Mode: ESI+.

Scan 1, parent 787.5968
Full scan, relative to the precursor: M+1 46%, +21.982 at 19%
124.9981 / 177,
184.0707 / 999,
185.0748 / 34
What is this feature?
Composition C44H85NO8P+; not identified further. Likely class: Glycerophospholipids. What was isolated is the M+1 isotope of that ion. Confidence 0.96. Retention 15.8 min. Energy setting: 61.

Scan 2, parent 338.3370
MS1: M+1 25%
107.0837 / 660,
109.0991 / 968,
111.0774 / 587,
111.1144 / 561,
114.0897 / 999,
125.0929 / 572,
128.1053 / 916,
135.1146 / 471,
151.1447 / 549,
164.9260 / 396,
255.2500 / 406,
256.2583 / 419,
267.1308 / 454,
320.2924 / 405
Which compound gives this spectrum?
Composition C22H44NO+; not identified further. A better scan would help confirm this. Some main peaks are unassigned, so the spectrum may be mixed. Retention 15.7 min. Energy setting: 24.6.

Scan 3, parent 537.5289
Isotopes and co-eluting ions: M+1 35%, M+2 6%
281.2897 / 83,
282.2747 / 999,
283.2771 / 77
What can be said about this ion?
Composition C34H69N2O2+; not identified further. A better scan would help confirm this. Some main peaks are unassigned, so the spectrum may be mixed. Retention 15.8 min. Energy setting: 41.

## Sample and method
Species: Homo sapiens
Instrument: Agilent 6550 QTOF
Method: RPLC positive mode
Material: follicular fluid
Sample: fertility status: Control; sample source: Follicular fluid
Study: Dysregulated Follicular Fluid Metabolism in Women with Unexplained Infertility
